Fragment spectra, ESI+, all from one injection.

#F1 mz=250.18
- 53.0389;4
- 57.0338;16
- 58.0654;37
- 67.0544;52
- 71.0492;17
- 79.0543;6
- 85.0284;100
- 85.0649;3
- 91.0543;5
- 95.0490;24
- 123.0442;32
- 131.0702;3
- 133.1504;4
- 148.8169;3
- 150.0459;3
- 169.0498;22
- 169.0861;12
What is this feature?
Low-mass fragments fit 123.0442 C7H7O2+, 95.0490 C6H7O+, 85.0284 C4H5O2+, 79.0543 C6H7+, 71.0492 C4H7O+, 67.0544 C5H7+, 58.0654 C3H8N+, 57.0338 C3H5O+. tR 6.2 min.

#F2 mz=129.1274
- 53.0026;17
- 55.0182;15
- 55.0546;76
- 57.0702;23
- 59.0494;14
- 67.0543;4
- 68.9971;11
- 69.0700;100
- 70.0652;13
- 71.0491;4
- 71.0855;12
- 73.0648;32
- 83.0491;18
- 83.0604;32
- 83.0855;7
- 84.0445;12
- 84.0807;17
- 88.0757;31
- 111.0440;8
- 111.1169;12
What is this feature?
Low-mass fragments fit 111.1169 C8H15+, 84.0807 C5H10N+, 83.0855 C6H11+, 73.0648 C4H9O+, 71.0855 C5H11+, 70.0652 C4H8N+, 69.0700 C5H9+, 59.0494 C3H7O+, 57.0702 C4H9+, 55.0546 C4H7+. Often a marker: 84.0807 (lysine or pipecolate immonium); isomers are possible. tR 6.2 min.

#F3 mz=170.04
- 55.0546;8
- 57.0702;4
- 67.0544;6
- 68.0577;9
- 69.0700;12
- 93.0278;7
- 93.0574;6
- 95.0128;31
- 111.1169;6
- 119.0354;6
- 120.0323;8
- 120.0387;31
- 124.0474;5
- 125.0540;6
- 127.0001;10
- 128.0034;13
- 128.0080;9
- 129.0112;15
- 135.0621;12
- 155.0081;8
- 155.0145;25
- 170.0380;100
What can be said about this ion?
Low-mass fragments fit 95.0128 C5H3O2+, 67.0544 C5H7+, 55.0546 C4H7+. tR 6.1 min.

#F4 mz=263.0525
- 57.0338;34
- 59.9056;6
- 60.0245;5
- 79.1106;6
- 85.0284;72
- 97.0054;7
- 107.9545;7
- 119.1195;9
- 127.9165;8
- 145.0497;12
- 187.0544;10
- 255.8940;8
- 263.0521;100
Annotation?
Low-mass fragments fit 145.0497 C6H9O4+, 85.0284 C4H5O2+, 57.0338 C3H5O+. tR 6.2 min.

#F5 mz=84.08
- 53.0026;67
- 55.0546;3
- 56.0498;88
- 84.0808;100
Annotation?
Low-mass fragments fit 56.0498 C3H6N+. tR 6.2 min.

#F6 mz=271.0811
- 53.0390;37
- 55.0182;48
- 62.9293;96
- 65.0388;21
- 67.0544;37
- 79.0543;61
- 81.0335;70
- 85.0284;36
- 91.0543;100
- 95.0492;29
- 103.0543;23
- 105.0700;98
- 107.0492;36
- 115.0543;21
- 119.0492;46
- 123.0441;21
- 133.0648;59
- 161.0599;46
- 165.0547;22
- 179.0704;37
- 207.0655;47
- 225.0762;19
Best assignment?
Low-mass fragments fit 123.0441 C7H7O2+, 107.0492 C7H7O+, 105.0700 C8H9+, 103.0543 C8H7+, 95.0492 C6H7O+, 91.0543 C7H7+, 85.0284 C4H5O2+, 81.0335 C5H5O+, 79.0543 C6H7+, 67.0544 C5H7+, 65.0388 C5H5+, 55.0182 C3H3O+, 53.0390 C4H5+. Often a marker: 91.0543 (benzyl or tropylium); isomers are possible. tR 6.2 min.

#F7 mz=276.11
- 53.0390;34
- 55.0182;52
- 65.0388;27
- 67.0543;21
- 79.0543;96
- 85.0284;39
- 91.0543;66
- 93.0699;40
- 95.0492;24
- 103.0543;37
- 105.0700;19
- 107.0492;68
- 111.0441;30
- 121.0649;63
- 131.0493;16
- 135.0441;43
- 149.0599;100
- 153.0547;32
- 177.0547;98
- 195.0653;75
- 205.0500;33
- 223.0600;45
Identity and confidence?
Low-mass fragments fit 153.0547 C8H9O3+, 121.0649 C8H9O+, 111.0441 C6H7O2+, 107.0492 C7H7O+, 105.0700 C8H9+, 103.0543 C8H7+, 95.0492 C6H7O+, 93.0699 C7H9+, 91.0543 C7H7+, 85.0284 C4H5O2+, 79.0543 C6H7+, 67.0543 C5H7+, 65.0388 C5H5+, 55.0182 C3H3O+, 53.0390 C4H5+. Often a marker: 91.0543 (benzyl or tropylium); isomers are possible. tR 6.1 min.

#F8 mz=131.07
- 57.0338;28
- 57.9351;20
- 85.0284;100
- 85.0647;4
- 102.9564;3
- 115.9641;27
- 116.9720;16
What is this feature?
Low-mass fragments fit 85.0284 C4H5O2+, 57.0338 C3H5O+. tR 6.2 min.

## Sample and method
MS platform: Q Exactive
Material: metabolite standard mixture 2 (amino acids, organic acids, sugars, lactones, carnitine, choline)
Method: MS/MS fragmentation, positive mode
Run type: standard
Title: Glasgow Polyomics Metabolite Standards (mainly amino acid, sugar, nucleotide, and TCA cycle metabolism) measured with pHILIC and HILIC gradients
